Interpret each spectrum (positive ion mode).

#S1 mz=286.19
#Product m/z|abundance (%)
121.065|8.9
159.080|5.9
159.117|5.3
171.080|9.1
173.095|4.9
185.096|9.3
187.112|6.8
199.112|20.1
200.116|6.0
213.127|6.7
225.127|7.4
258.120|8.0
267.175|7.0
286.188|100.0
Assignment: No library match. No confident formula. By mass alone: 159.117 C12H15+, 121.065 C8H9O+. Retention 237 s.

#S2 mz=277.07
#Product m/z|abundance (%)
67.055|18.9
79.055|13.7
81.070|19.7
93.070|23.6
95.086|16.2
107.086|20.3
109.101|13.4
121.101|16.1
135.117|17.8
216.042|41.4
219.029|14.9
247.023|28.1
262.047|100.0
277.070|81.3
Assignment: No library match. No confident formula. By mass alone: 109.101 C8H13+, 107.086 C8H11+, 95.086 C7H11+, 93.070 C7H9+, 81.070 C6H9+, 79.055 C6H7+, 67.055 C5H7+. Retention 252 s.

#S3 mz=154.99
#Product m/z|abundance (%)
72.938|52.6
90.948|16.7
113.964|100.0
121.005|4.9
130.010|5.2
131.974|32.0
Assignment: Reads as inorganic or metal-containing ion. Retention 253 s.

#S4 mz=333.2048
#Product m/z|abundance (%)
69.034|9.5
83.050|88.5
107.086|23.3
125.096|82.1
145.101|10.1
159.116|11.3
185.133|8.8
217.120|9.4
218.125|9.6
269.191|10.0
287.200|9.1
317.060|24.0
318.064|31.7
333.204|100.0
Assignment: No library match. No confident formula. By mass alone: 159.116 C12H15+, 145.101 C11H13+, 107.086 C8H11+, 83.050 C5H7O+, 69.034 C4H5O+. Retention 252 s.

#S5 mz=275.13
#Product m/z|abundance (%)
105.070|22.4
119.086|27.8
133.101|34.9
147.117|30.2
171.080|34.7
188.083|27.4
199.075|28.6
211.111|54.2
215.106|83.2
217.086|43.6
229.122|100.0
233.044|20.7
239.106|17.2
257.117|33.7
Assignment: Probably not a sample metabolite as such: calcium adduct ion, CaC13H24O2Na+. Retention 251 s.

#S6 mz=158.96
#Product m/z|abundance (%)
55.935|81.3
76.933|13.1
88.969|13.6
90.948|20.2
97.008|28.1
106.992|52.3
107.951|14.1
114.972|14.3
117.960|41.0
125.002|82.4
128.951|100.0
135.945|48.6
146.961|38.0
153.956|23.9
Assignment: Reads as inorganic or metal-containing ion. Retention 247 s.

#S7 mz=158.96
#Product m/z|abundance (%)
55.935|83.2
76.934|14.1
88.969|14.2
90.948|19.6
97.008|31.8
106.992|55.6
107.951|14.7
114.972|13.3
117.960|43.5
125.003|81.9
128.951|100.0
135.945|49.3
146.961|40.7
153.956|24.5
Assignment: Reads as inorganic or metal-containing ion. Retention 251 s.

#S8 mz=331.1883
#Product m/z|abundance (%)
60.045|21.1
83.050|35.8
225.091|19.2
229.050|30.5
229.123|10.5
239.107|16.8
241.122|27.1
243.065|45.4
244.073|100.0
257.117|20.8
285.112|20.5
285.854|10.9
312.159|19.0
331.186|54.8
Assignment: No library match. No confident formula. By mass alone: 83.050 C5H7O+, 60.045 C2H6NO+. Retention 242 s.

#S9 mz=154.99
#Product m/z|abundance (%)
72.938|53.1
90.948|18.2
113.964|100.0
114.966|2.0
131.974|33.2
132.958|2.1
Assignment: Reads as inorganic or metal-containing ion. Retention 246 s.

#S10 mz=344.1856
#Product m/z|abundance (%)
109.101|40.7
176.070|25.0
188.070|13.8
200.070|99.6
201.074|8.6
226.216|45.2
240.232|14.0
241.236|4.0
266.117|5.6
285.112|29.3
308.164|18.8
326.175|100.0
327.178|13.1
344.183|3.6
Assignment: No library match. No confident formula. By mass alone: 109.101 C8H13+. Retention 251 s.

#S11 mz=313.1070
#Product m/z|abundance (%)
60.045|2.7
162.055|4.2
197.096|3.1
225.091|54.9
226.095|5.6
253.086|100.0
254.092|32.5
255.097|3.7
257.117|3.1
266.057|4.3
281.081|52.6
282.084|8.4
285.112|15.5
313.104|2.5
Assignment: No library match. No confident formula. Retention 247 s.

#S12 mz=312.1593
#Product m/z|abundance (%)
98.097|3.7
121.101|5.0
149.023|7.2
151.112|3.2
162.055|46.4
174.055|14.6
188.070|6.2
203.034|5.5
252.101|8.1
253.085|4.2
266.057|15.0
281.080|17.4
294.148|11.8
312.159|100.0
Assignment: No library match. No confident formula. By mass alone: 98.097 C6H12N+. Retention 254 s.

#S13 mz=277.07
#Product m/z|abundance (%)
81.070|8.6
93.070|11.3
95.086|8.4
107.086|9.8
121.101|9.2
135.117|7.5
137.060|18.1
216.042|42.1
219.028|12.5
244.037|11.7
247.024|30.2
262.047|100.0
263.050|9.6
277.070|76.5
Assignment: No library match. No confident formula. By mass alone: 107.086 C8H11+, 95.086 C7H11+, 93.070 C7H9+, 81.070 C6H9+. Retention 255 s.

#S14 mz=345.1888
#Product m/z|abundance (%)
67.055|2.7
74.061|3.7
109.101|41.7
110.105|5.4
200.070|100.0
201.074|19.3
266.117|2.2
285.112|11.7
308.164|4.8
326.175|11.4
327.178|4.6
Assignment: Best ion formula, uncertain: C20H26NO4+. The selected precursor is its M+1 isotope peak. Retention 248 s.

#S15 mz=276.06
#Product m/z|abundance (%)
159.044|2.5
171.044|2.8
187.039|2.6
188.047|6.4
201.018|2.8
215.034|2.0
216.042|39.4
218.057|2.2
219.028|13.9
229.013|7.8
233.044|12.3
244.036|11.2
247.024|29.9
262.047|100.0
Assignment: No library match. No confident formula. Retention 236 s.

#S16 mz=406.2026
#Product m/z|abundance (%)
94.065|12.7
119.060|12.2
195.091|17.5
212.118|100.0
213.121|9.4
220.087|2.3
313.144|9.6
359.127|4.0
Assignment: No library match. No confident formula. By mass alone: 119.060 C7H7N2+, 94.065 C6H8N+. Retention 253 s.

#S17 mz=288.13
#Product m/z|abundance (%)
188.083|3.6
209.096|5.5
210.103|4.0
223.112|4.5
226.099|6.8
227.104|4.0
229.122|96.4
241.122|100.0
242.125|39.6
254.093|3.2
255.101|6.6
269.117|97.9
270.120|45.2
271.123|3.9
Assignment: Probably not a sample metabolite as such: calcium adduct ion, CaC12H26NO2S+. Retention 243 s.

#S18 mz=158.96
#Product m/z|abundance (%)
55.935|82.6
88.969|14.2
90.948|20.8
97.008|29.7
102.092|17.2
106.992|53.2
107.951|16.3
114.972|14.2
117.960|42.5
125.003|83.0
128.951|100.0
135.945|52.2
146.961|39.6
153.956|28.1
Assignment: Reads as inorganic or metal-containing ion. Retention 240 s.

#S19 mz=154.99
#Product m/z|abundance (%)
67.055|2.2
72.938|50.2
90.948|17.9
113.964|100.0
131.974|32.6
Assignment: Reads as inorganic or metal-containing ion. Retention 236 s.

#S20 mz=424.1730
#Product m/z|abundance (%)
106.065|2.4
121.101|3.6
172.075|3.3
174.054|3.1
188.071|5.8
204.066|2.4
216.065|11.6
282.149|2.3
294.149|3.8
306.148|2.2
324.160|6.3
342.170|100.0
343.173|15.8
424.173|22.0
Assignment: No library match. No confident formula. Retention 248 s.

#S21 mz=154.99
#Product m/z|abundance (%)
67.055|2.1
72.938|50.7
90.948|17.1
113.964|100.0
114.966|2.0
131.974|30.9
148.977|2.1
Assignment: Reads as inorganic or metal-containing ion. Retention 250 s.

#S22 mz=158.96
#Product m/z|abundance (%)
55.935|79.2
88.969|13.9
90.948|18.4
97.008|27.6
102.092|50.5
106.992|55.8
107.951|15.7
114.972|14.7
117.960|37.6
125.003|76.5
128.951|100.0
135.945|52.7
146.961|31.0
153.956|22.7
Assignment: Reads as inorganic or metal-containing ion. Retention 237 s.

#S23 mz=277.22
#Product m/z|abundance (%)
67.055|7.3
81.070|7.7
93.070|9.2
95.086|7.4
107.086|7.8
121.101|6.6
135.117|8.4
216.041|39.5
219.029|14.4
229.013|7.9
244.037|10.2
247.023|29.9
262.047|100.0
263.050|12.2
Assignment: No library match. No confident formula. By mass alone: 67.055 C5H7+. Retention 247 s.

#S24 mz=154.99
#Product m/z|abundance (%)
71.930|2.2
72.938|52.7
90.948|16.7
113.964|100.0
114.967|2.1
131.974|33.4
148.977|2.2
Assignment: Reads as inorganic or metal-containing ion. Retention 240 s.

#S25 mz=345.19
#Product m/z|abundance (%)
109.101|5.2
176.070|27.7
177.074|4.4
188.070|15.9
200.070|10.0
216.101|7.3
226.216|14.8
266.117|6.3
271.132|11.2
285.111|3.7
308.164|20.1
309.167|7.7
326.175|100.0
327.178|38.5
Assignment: Best ion formula, uncertain: C20H26NO4+. The selected precursor is its M+1 isotope peak. Retention 253 s.

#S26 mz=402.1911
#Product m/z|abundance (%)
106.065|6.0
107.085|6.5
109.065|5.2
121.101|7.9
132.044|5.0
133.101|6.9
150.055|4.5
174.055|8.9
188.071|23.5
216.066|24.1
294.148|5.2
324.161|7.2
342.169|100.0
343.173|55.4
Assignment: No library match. No confident formula. By mass alone: 133.101 C10H13+, 109.065 C7H9O+, 107.085 C8H11+, 106.065 C7H8N+. Retention 247 s.

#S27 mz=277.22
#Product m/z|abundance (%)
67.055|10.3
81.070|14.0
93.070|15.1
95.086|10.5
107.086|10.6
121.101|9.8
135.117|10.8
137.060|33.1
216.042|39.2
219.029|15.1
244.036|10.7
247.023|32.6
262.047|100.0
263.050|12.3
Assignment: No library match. No confident formula. By mass alone: 67.055 C5H7+. Retention 255 s.

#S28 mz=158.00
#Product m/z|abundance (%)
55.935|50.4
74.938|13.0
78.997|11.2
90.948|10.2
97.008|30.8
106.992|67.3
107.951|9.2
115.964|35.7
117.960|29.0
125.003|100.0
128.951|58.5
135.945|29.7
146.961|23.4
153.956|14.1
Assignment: Reads as inorganic or metal-containing ion. Retention 250 s.

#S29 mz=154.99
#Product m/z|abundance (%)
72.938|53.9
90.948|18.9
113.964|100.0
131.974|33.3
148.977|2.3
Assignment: Reads as inorganic or metal-containing ion. Retention 243 s.

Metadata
Organism or sample type: Euphorbiaceae
Instrument: Q-Exactive Plus
Preparation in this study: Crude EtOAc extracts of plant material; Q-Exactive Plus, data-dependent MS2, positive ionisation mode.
This injection: extract: ethyl acetate; method: Q-Exactive Plus, ddMS2, positive mode; setting: New Caledonia; material: plant crude extract
Data set: New Caledonian Euphorbiaceae part1
Keywords: euphorbiaceae, new-caledonia
